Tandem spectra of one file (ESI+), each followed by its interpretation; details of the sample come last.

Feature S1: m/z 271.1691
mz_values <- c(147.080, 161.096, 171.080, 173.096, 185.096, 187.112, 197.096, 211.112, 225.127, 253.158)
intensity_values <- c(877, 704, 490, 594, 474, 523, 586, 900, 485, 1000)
Fragments with one fitting formula: 173.096 C12H13O+, 171.080 C12H11O+, 161.096 C11H13O+. tR 215 s.

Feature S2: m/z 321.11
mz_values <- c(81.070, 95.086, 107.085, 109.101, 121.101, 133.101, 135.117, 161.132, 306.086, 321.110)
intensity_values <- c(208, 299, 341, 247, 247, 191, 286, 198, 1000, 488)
Fragments with one fitting formula: 161.132 C12H17+, 135.117 C10H15+, 133.101 C10H13+, 121.101 C9H13+, 109.101 C8H13+, 107.085 C8H11+, 95.086 C7H11+, 81.070 C6H9+. tR 221 s.

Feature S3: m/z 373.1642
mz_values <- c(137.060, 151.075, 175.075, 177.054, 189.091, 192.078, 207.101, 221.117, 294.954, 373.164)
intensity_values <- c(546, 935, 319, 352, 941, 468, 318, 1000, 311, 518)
Unknown. tR 225 s.

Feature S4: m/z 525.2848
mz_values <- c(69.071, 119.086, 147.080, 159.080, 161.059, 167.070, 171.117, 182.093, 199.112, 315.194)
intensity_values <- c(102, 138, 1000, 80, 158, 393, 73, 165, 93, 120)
Fragments with one fitting formula: 171.117 C13H15+, 159.080 C11H11O+, 147.080 C10H11O+, 119.086 C9H11+. tR 226 s.

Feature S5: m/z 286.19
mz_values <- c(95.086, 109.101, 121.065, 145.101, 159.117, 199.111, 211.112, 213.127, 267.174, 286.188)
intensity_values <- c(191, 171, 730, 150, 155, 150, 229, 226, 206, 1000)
Fragments with one fitting formula: 159.117 C12H15+, 145.101 C11H13+, 121.065 C8H9O+, 109.101 C8H13+, 95.086 C7H11+. tR 228 s.

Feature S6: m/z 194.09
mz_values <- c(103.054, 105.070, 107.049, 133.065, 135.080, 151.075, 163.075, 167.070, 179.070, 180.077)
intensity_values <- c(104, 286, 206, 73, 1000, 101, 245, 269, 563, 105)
Not annotated. tR 228 s.

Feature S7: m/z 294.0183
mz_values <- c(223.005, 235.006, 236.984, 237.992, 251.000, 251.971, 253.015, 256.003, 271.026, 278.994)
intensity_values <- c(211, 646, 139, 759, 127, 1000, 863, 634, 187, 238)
Unknown. tR 229 s.

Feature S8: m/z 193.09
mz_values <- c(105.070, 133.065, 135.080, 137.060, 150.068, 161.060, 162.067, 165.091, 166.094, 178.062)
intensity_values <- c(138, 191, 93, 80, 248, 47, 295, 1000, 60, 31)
Unknown. tR 232 s.

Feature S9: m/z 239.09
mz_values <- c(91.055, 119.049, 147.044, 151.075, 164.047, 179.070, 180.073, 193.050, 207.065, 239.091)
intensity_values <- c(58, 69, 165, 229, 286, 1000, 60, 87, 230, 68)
Fragments with one fitting formula: 91.055 C7H7+. tR 232 s.

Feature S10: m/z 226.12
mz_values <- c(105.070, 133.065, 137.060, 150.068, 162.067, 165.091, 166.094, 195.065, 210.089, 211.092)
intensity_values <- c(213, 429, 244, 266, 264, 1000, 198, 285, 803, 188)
Fragments with one fitting formula: 105.070 C8H9+. tR 233 s.

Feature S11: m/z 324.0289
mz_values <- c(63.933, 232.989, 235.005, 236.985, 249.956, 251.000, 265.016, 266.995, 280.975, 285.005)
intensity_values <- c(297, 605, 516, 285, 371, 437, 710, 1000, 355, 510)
Reads as metal adduct ion. (p = 0.71). tR 233 s.

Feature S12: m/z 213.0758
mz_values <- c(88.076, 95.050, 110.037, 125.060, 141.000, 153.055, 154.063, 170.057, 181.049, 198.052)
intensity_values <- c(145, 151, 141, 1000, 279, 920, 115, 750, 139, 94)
Fragments with one fitting formula: 153.055 C8H9O3+, 125.060 C7H9O2+, 95.050 C6H7O+. tR 234 s.

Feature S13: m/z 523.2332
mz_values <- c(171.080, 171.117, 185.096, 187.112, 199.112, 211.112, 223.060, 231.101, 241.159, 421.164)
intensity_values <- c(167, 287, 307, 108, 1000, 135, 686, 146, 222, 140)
Fragments with one fitting formula: 171.117 C13H15+, 171.080 C12H11O+. tR 237 s.

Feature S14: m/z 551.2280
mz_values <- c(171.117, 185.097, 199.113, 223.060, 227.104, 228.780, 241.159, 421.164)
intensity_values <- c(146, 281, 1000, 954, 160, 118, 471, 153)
Fragments with one fitting formula: 171.117 C13H15+. tR 237 s.

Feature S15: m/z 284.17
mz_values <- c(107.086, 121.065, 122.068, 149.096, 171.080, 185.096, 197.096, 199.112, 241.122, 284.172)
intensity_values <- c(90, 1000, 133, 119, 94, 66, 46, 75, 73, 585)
Fragments with one fitting formula: 107.086 C8H11+. tR 239 s.

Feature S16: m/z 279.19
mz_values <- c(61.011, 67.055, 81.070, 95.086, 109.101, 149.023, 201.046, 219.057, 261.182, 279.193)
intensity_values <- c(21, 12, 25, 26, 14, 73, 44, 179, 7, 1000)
Fragments with one fitting formula: 109.101 C8H13+, 95.086 C7H11+, 81.070 C6H9+, 67.055 C5H7+. tR 240 s.

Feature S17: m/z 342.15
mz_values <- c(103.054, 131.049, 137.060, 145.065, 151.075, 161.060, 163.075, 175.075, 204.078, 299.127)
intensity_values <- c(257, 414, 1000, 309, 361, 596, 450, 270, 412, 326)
Fragments with one fitting formula: 145.065 C10H9O+, 103.054 C8H7+. tR 241 s.

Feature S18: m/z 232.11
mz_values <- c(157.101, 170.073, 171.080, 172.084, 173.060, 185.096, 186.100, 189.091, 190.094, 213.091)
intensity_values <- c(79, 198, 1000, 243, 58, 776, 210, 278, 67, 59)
Fragments with one fitting formula: 171.080 C12H11O+, 157.101 C12H13+. tR 247 s.

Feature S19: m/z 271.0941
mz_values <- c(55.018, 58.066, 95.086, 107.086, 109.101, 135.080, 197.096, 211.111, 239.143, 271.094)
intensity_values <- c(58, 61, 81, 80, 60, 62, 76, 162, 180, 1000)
Fragments with one fitting formula: 135.080 C9H11O+, 109.101 C8H13+, 107.086 C8H11+, 95.086 C7H11+, 55.018 C3H3O+. tR 248 s.

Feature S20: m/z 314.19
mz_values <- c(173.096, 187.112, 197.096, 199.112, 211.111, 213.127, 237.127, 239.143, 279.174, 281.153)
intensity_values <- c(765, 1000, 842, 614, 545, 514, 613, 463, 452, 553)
Probably not a sample metabolite as such: calcium adduct ion, CaC17H31ONa+. (p = 0.58). tR 251 s.

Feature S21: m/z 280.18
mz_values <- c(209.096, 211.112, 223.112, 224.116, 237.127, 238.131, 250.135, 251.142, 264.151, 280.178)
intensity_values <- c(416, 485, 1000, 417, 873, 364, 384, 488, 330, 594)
Probably not a sample metabolite as such: calcium adduct ion, CaC12H29N2ONa+. (p = 0.51). tR 251 s.

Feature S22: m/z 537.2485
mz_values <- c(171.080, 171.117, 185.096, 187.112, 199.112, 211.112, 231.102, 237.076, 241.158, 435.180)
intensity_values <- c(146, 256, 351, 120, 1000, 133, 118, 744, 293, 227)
Fragments with one fitting formula: 171.117 C13H15+. tR 254 s.

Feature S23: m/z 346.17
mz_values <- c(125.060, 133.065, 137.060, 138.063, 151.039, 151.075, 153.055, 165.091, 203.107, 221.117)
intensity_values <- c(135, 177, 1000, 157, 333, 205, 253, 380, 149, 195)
Fragments with one fitting formula: 153.055 C8H9O3+, 125.060 C7H9O2+. tR 254 s.

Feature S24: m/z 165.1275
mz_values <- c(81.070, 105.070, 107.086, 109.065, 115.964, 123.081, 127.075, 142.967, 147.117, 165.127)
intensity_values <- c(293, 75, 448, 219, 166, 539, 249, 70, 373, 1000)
Fragments with one fitting formula: 147.117 C11H15+, 123.081 C8H11O+, 109.065 C7H9O+, 107.086 C8H11+, 105.070 C8H9+, 81.070 C6H9+. tR 256 s.

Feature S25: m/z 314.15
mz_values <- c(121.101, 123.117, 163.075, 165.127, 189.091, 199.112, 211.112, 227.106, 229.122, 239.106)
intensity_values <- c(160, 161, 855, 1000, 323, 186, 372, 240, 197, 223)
Fragments with one fitting formula: 165.127 C11H17O+, 123.117 C9H15+, 121.101 C9H13+. tR 261 s.

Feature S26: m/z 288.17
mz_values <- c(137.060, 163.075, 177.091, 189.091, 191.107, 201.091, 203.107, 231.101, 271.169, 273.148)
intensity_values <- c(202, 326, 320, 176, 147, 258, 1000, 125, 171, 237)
Probably not a sample metabolite as such: calcium adduct ion, CaC10H29N2O3Na+. (p = 0.51). tR 262 s.

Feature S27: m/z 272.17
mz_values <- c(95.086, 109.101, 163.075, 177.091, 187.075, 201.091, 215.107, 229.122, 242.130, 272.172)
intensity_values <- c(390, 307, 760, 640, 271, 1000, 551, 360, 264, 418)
Fragments with one fitting formula: 109.101 C8H13+, 95.086 C7H11+. tR 262 s.

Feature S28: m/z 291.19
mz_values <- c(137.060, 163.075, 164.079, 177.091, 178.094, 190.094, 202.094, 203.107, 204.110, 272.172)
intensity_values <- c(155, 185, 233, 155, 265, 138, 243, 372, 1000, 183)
Unknown. tR 262 s.

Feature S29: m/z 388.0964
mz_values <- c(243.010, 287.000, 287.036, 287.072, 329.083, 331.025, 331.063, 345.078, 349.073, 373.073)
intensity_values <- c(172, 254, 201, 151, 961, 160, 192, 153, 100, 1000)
Reads as metal adduct ion. (p = 0.58). tR 263 s.

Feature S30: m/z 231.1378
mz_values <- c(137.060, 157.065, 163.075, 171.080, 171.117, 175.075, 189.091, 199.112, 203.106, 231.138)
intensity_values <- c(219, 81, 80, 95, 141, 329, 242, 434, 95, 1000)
Fragments with one fitting formula: 171.117 C13H15+, 171.080 C12H11O+, 157.065 C11H9O+. tR 263 s.

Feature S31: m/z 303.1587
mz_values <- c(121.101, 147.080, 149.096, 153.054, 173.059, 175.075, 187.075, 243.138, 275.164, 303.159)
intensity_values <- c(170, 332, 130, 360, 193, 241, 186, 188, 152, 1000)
Fragments with one fitting formula: 147.080 C10H11O+, 121.101 C9H13+. tR 263 s.

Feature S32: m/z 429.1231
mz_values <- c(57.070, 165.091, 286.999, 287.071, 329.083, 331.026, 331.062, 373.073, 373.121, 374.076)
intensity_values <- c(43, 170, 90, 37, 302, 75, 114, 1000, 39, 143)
Unknown. tR 263 s.

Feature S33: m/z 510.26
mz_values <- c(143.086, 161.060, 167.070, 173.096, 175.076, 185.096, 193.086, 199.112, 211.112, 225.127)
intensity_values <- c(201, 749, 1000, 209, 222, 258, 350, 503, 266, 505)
Fragments with one fitting formula: 173.096 C12H13O+, 143.086 C11H11+. tR 265 s.

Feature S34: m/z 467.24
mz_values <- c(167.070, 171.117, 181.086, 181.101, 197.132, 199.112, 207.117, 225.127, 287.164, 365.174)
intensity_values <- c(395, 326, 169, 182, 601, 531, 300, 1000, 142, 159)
Fragments with one fitting formula: 171.117 C13H15+. tR 266 s.

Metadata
Organism or sample type: Euphorbiaceae
Instrument: Q-Exactive Plus
Preparation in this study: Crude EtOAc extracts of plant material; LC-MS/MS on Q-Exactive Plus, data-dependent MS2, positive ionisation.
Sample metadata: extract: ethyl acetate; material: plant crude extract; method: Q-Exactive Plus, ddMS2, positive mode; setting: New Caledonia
Data set: New Caledonian Euphorbiaceae part2
